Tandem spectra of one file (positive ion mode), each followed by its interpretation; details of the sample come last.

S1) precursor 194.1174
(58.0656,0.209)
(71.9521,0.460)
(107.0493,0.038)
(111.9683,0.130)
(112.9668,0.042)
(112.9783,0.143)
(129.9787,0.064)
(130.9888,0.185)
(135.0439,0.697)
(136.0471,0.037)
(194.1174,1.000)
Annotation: Ion C11H16NO2+, likely [M]+ of C11H16NO2; structure open. Observed at 6.1 min.

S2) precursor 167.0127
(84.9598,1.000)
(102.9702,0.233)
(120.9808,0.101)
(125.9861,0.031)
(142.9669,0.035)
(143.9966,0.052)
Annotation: Reads as inorganic or metal-containing ion. Observed at 6.1 min.

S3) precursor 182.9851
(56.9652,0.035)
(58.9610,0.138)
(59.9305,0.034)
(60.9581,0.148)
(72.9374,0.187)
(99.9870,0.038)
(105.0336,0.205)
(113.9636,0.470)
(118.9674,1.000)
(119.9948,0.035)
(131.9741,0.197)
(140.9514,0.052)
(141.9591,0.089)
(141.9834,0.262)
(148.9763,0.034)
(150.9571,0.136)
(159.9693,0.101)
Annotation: Reads as inorganic or metal-containing ion. Observed at 5.4 min.

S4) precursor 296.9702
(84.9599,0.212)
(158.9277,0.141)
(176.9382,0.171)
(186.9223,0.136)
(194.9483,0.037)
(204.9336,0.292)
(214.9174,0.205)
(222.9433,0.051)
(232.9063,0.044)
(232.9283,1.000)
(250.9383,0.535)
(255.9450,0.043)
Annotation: Reads as inorganic or metal-containing ion. Observed at 5.4 min.

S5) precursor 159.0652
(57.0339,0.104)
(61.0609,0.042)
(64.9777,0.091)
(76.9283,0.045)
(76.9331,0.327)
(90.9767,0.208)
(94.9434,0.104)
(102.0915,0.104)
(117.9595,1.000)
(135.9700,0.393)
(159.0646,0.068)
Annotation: Reads as inorganic or metal-containing ion. Observed at 5.8 min.

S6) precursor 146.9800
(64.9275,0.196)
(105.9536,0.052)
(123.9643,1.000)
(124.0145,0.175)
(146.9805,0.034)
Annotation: Reads as inorganic or metal-containing ion. This scan alone may not settle the call. Observed at 6.1 min.

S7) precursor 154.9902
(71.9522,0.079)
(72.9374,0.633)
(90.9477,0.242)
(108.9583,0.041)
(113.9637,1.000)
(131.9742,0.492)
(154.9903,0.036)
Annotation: Reads as inorganic or metal-containing ion. Observed at 5.9 min.

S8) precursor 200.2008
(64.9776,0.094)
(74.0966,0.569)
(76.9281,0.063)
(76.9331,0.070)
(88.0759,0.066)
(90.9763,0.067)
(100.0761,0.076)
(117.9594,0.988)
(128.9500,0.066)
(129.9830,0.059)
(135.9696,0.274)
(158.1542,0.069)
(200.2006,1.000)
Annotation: Ion C12H26NO+, likely [M+H]+ of C12H25NO; structure open. Observed at 6.0 min.

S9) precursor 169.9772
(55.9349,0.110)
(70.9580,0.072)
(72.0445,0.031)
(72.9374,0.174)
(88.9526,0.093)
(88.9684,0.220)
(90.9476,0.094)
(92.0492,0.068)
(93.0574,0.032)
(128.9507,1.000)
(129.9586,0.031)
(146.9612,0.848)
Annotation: Reads as inorganic or metal-containing ion. Observed at 6.1 min.

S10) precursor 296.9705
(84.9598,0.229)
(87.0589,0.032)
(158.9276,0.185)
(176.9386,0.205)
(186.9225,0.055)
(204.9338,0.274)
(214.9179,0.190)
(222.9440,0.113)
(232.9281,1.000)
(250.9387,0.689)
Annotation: Reads as inorganic or metal-containing ion. Observed at 5.9 min.

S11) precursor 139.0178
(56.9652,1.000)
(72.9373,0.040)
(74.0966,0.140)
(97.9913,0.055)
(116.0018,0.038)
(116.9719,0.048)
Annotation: Reads as inorganic or metal-containing ion. Observed at 5.4 min.

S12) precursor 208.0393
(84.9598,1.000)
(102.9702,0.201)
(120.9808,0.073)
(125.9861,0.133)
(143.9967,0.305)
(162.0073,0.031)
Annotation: Probably not a sample metabolite as such: calcium adduct ion, CaC7H10N3O2+. Observed at 5.8 min.

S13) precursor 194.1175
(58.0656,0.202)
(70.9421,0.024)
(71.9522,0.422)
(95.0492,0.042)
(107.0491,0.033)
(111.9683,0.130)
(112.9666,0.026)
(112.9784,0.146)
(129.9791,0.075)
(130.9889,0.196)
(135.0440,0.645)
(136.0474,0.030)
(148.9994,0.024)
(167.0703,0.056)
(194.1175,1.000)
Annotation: Ion C11H16NO2+, likely [M]+ of C11H16NO2; structure open. Observed at 5.6 min.

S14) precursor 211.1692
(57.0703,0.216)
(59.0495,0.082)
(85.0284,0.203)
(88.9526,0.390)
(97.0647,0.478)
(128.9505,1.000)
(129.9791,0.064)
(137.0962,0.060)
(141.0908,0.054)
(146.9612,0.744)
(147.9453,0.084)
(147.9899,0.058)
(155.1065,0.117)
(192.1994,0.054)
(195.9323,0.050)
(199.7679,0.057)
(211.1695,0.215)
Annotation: Ion C13H23O2+, likely [M+H]+ of C13H22O2; structure open. Much of the strong signal is not assigned to this ion. Observed at 5.7 min.

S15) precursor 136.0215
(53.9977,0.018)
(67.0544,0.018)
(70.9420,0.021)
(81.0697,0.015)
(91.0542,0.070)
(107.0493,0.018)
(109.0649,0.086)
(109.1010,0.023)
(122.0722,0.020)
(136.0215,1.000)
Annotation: No confident match or formula. Observed at 6.1 min.

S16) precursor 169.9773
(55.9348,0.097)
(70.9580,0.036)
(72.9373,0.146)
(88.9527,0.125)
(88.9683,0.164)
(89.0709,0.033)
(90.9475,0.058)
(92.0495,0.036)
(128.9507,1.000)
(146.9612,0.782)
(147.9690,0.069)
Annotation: Reads as inorganic or metal-containing ion. Observed at 5.5 min.

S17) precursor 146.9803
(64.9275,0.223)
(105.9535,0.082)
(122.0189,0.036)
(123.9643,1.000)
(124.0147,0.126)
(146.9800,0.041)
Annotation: Reads as inorganic or metal-containing ion. This scan alone may not settle the call. Observed at 5.6 min.

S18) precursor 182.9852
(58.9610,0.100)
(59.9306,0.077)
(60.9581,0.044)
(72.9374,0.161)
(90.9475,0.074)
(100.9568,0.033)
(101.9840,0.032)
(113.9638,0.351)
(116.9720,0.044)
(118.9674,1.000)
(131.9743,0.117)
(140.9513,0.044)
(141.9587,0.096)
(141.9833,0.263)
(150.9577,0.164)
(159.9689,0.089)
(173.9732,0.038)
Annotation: Reads as inorganic or metal-containing ion. Observed at 5.9 min.

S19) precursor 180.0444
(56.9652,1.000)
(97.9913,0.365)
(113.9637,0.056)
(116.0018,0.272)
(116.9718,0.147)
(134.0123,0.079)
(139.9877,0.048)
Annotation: Probably not a sample metabolite as such: calcium adduct ion, CaC6H10N3O+. Observed at 5.8 min.

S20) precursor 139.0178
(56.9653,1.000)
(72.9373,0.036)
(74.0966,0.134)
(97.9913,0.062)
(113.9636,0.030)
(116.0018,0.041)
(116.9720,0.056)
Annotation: Reads as inorganic or metal-containing ion. Observed at 6.0 min.

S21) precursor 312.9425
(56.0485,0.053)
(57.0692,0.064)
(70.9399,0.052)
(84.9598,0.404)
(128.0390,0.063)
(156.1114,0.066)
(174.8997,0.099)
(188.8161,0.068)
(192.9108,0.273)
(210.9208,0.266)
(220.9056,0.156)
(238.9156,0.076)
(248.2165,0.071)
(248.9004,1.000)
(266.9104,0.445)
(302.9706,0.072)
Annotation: Reads as inorganic or metal-containing ion. Observed at 5.7 min.

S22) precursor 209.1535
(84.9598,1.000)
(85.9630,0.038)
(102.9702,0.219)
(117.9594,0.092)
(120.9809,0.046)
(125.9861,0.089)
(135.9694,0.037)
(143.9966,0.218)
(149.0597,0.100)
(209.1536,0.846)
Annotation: Composition C13H21O2+; not identified further. This scan alone may not settle the call. Much of the strong signal is not assigned to this ion. Observed at 6.2 min.

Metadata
MS platform: Q Exactive
Run type: blank
Dataset: Fecal characterization test dataset
